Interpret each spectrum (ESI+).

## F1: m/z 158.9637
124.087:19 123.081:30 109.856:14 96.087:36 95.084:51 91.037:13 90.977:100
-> Probably not a sample metabolite as such: salt cluster ion, C2H2O4Na3+. This scan alone may not settle the call. Eluted at 9.9 min.

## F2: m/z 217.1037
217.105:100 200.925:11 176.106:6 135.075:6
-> Reads as inorganic or metal-containing ion. This scan alone may not settle the call. Eluted at 9.9 min.

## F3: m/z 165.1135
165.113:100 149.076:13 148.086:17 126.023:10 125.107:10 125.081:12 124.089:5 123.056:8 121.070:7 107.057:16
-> The ion is C8H13N4+. This scan alone may not settle the call. Eluted at 9.9 min.

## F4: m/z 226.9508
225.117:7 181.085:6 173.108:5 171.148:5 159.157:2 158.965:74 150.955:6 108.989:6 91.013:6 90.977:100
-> Reads as inorganic or metal-containing ion. Eluted at 9.9 min.

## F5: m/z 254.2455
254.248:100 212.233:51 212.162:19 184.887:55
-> Best ion formula, uncertain: C16H32NO+. This scan alone may not settle the call. Eluted at 9.9 min.

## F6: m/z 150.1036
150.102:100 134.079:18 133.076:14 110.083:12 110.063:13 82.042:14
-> C8H12N3+; most likely C8H11N3 as [M+H]+. No structure assigned. This scan alone may not settle the call. Eluted at 9.9 min.
Assigned peaks: m/z 150.102 precursor | m/z 133.076 C8H9N2+ (NH3 lost) | m/z 82.042 C3H4N3+ (C5H8 lost)

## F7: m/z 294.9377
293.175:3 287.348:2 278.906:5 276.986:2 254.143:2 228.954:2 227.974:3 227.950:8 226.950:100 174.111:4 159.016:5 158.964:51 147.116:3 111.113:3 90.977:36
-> Probably not a sample metabolite as such: salt cluster ion, C4O4F6Na3+. Eluted at 9.9 min.

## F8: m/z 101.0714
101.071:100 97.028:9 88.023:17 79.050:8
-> C4H9N2O+; most likely C4H8N2O as [M+H]+. No structure assigned. Eluted at 10.0 min.

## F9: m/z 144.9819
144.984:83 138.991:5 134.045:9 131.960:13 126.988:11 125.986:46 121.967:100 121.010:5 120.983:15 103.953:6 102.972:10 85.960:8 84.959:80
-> Reads as inorganic or metal-containing ion. Eluted at 10.0 min.

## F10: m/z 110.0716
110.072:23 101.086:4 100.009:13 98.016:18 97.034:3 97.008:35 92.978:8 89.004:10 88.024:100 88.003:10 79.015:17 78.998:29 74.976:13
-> Best ion formula, uncertain: C5H8N3+. This scan alone may not settle the call. Much of the strong signal is not assigned to this ion. Eluted at 10.0 min.

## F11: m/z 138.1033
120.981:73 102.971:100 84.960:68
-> C7H12N3+; most likely C7H11N3 as [M+H]+. No structure assigned. Much of the strong signal is not assigned to this ion. Eluted at 10.0 min.

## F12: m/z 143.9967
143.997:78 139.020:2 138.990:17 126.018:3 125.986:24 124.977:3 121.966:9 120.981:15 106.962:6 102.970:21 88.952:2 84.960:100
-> Reads as inorganic or metal-containing ion. Eluted at 10.0 min.

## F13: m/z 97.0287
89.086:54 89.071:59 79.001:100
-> Best ion formula, uncertain: C5H5O2+. Eluted at 10.0 min.

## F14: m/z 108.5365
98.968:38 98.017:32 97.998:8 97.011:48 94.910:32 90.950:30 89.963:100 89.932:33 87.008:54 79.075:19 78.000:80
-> Reads as inorganic or metal-containing ion. This scan alone may not settle the call. Eluted at 10.0 min.

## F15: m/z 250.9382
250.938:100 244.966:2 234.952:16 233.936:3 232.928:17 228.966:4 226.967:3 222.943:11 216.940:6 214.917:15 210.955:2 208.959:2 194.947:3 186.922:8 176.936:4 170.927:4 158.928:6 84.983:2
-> Reads as inorganic or metal-containing ion. Eluted at 10.0 min.

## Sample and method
Species: Homo sapiens
MS platform: maXis
Study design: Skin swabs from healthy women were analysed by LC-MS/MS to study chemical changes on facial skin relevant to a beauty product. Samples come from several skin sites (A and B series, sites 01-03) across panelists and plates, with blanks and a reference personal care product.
Clinical group: healthy
Extract: ethanol-water 1:1
Method: C18 reverse phase, ESI positive, maXis
Material: facial skin swab
Study: Shiseido skin samples
Tags: skin, beauty products
Repository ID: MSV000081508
